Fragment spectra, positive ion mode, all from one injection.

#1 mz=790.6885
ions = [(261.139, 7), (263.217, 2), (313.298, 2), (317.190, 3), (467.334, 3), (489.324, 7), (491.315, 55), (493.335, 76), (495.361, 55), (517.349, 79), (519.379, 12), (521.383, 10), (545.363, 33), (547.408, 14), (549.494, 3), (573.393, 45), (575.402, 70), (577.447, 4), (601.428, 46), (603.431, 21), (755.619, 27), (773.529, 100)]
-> Tentative composition C49H92NO6+. A better scan would help confirm this. Much of the strong signal is not assigned to this ion. Observed at 1560 s.

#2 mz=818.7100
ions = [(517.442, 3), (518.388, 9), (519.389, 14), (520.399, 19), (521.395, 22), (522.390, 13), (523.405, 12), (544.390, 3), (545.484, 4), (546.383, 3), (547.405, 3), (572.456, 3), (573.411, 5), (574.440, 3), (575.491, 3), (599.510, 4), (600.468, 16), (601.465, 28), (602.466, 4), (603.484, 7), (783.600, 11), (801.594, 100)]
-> Tentative composition C51H94NO6+. What was isolated is the M+2 isotope of that ion. Observed at 1561 s.

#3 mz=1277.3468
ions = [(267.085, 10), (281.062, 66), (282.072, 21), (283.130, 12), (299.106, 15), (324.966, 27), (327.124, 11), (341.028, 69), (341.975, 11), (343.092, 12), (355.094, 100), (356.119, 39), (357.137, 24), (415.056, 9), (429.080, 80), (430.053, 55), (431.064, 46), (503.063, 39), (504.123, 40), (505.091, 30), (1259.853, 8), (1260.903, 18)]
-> Likely siloxane background ion. A better scan would help confirm this. Observed at 1563 s.

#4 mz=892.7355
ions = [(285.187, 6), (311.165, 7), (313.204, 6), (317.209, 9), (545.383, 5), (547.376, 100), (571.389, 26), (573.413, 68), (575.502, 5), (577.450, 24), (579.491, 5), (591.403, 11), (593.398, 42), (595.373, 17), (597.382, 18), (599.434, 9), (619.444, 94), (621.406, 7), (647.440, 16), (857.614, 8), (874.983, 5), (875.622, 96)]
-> Tentative composition C57H98NO6+. A better scan would help confirm this. Much of the strong signal is not assigned to this ion. Observed at 1569 s.

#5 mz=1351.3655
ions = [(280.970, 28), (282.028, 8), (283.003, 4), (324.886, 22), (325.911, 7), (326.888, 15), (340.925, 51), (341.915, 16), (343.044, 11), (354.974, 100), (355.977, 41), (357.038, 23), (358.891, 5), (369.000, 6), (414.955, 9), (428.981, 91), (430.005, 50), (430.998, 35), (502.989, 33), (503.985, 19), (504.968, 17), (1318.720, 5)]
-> Likely siloxane background ion. A better scan would help confirm this. Observed at 1571 s.

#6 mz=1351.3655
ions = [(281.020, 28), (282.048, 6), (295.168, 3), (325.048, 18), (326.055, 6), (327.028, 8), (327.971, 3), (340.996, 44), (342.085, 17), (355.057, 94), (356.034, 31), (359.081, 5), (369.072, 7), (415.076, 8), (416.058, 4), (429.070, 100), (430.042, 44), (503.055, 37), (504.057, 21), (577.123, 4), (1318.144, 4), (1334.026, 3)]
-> Likely siloxane background ion. A better scan would help confirm this. Observed at 1571 s.

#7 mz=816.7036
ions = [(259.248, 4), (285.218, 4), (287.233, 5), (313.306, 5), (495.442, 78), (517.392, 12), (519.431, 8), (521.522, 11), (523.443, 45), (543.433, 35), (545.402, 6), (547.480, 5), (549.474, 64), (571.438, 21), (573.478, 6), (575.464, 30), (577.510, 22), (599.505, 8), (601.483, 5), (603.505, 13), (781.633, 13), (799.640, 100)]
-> Tentative composition C51H94NO6+. Observed at 1577 s.

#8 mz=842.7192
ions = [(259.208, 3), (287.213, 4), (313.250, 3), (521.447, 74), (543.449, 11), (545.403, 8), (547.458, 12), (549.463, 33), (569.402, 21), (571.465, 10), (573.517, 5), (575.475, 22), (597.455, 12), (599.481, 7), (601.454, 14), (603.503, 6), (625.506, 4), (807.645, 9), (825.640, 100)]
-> Tentative composition C53H96NO6+. Much of the strong signal is not assigned to this ion. Observed at 1579 s.

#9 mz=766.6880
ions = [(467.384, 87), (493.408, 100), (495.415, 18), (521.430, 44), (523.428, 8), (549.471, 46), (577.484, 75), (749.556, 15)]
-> Tentative composition C47H92NO6+. Much of the strong signal is not assigned to this ion. Observed at 1581 s.

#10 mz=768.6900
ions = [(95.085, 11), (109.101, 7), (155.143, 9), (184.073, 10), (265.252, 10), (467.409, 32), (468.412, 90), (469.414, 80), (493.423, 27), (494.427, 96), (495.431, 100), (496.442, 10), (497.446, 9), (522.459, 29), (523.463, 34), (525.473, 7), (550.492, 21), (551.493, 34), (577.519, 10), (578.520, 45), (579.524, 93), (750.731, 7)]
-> Fragments with one fitting formula: 155.143 C10H19O+, 109.101 C8H13+, 95.085 C7H11+. No confident formula. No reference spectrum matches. Observed at 1584 s.

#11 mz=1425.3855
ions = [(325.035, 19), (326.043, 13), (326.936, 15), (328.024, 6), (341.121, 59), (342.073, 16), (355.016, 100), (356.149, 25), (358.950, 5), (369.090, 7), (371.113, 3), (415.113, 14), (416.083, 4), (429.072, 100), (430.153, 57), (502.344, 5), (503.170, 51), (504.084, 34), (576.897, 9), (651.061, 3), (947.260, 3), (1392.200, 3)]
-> Likely siloxane background ion. A better scan would help confirm this. Observed at 1589 s.

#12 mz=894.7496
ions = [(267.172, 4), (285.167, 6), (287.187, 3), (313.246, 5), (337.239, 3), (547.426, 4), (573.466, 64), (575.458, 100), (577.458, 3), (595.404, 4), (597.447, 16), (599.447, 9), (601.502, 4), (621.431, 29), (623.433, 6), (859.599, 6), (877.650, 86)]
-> Tentative composition C57H100NO6+. Much of the strong signal is not assigned to this ion. Observed at 1591 s.

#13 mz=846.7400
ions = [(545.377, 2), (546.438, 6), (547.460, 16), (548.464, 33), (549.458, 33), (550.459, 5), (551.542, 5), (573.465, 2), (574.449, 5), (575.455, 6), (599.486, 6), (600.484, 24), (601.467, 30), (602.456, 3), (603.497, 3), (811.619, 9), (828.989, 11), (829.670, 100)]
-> Tentative composition C53H98NO6+. What was isolated is the M+2 isotope of that ion. Observed at 1592 s.

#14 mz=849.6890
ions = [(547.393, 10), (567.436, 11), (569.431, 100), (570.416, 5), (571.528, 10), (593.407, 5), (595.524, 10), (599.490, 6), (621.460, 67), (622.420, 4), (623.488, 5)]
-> Ion formula C53H94NaO6+; adduct and structure open. A better scan would help confirm this. Observed at 1593 s.

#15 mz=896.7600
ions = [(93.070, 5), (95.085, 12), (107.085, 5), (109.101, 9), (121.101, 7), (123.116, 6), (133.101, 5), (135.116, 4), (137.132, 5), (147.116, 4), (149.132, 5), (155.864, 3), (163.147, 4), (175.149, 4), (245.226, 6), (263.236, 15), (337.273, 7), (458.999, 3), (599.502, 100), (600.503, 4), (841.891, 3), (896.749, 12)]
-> Tentative composition C57H102NO6+. Observed at 1594 s.
Assigned peaks: m/z 599.502 C39H67O4+; m/z 337.273 C21H37O3+; m/z 263.236 C18H31O+; m/z 245.226 C18H29+; m/z 149.132 C11H17+; m/z 137.132 C10H17+; m/z 135.116 C10H15+; m/z 133.101 C10H13+; m/z 123.116 C9H15+; m/z 121.101 C9H13+; m/z 109.101 C8H13+; m/z 107.085 C8H11+; m/z 95.085 C7H11+; m/z 93.070 C7H9+

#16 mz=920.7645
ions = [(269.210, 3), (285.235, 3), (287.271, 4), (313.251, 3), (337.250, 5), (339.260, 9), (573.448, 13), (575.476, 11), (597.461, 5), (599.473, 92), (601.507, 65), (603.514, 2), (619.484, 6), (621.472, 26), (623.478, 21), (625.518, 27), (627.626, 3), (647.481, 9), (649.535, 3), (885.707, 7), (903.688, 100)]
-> Tentative composition C59H102NO6+. Much of the strong signal is not assigned to this ion. Observed at 1597 s.

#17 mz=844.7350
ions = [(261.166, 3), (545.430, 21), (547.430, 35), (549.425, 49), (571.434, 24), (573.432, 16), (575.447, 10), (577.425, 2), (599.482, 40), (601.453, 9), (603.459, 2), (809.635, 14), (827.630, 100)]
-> Tentative composition C53H98NO6+. Much of the strong signal is not assigned to this ion. Observed at 1599 s.

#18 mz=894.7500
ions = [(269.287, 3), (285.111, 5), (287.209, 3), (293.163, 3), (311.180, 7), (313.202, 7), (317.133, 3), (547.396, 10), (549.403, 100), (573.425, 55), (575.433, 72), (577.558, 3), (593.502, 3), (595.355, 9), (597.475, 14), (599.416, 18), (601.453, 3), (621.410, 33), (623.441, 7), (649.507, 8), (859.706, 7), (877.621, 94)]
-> Tentative composition C57H100NO6+. Observed at 1599 s.

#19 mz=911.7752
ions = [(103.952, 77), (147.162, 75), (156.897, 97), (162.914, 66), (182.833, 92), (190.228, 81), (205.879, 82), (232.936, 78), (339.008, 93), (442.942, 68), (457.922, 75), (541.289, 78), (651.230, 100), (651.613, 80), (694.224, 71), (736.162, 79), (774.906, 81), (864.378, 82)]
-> Tentative composition C57H103N2O6+. This ion alone may not settle the call. Observed at 1599 s.

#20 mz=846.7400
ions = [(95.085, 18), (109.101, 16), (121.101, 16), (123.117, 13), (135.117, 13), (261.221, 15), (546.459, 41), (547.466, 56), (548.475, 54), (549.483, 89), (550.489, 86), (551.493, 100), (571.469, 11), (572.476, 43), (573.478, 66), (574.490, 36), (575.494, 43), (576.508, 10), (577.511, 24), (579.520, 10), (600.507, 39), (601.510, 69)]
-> Ion formula C53H98NO6+; adduct and structure open. What was isolated is the M+2 isotope of that ion. Observed at 1601 s.

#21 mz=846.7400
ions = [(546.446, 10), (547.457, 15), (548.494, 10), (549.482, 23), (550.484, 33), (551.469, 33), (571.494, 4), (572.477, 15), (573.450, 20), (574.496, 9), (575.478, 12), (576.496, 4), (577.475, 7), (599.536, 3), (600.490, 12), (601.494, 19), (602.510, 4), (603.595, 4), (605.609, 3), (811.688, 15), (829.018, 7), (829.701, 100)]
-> Tentative composition C53H98NO6+. What was isolated is the M+2 isotope of that ion. Observed at 1601 s.

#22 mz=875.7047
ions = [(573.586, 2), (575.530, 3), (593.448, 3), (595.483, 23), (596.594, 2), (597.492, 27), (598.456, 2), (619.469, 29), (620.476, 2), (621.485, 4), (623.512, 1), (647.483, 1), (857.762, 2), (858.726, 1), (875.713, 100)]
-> Tentative composition C55H96NaO6+. A better scan would help confirm this. Observed at 1601 s.

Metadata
Species: Homo sapiens
Instrument: LTQ Velos ETD
Sample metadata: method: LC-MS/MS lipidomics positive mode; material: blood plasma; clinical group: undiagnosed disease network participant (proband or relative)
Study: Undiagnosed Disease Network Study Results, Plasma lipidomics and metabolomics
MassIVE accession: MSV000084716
